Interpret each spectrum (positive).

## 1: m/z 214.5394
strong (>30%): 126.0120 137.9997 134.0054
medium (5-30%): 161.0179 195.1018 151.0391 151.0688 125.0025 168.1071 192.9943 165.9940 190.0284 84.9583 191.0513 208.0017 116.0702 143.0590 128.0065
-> No annotation. RT = 2.6 min

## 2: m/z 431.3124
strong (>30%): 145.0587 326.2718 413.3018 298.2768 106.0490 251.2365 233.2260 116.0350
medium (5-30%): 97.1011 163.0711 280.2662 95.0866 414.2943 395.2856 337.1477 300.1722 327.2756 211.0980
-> Ion formula probably C22H43N2O6+. This scan alone may not settle the call. RT = 5.3 min

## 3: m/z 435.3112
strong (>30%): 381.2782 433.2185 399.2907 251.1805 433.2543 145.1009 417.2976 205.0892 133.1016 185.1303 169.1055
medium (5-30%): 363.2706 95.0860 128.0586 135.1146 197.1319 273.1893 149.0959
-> Ion formula probably C26H43O5+. RT = 3.3 min

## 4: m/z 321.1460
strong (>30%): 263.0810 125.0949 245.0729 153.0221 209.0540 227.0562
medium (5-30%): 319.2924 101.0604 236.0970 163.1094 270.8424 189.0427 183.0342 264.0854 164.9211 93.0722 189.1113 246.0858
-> By mass alone: 101.0604 C5H9O2+. RT = 4.5 min

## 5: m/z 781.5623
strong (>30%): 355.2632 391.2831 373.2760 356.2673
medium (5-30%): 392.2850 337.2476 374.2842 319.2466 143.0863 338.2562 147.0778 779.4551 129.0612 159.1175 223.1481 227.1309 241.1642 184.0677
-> Ion formula probably C48H77O8+. This ion alone may not settle the call. RT = 4.3 min

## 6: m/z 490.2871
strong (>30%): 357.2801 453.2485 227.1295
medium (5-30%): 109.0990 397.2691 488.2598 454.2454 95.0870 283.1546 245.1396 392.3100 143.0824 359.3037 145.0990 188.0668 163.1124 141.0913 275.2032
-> Mass differences fit H3PO4 to 392.3100. By mass alone: 163.1124 C11H15O+, 143.0824 C6H11N2O2+, 141.0913 C8H13O2+. RT = 4.0 min

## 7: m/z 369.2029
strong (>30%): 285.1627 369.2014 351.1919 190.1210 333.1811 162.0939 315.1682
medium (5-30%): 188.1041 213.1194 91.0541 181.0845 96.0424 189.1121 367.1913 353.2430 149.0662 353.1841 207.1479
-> Likely formula C18H28N2O6 ([M+H]+, ion C18H29N2O6+). This scan alone may not settle the call. RT = 2.7 min.
Structure candidates for C18H28N2O6 [M+H]+, most likely first: 15% O=C(Cc1ccccc1)NCCCCNCC(=O)C(O)C(O)C(O)CO (in silico); 85% other
Peak formulas, by exact mass: 91.0541: C7H7+; 189.1121: C9H17O4+ loss of C9H12N2O2; 315.1682: C15H25NO6+•; 333.1811: C18H25N2O4+ loss of 2 H2O; 351.1919: C18H27N2O5+ loss of H2O; 353.1841: C18H27NO6+•; 369.2014: precursor

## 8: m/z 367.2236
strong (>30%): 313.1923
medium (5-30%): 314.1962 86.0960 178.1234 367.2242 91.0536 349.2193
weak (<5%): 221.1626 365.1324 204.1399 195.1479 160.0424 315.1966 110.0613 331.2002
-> Mass differences fit 3 H2O to 313.1923. By mass alone: 86.0960 C5H12N+. Ranked ion formulas (unconfirmed): C19H31N2O5+ (51% of fragment height). RT = 2.8 min

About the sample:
Organism: Homo sapiens
Mass spectrometer: maXis
Preparation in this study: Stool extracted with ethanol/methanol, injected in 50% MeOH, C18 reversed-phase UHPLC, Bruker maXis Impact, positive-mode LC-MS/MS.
Material: stool
Recent antibiotic use: <1 week
Extract: ethanol extraction
Clinical group: rotavirus vaccine responder
Title: CMI - UVA Fecal Metabolomics 10.11.2018
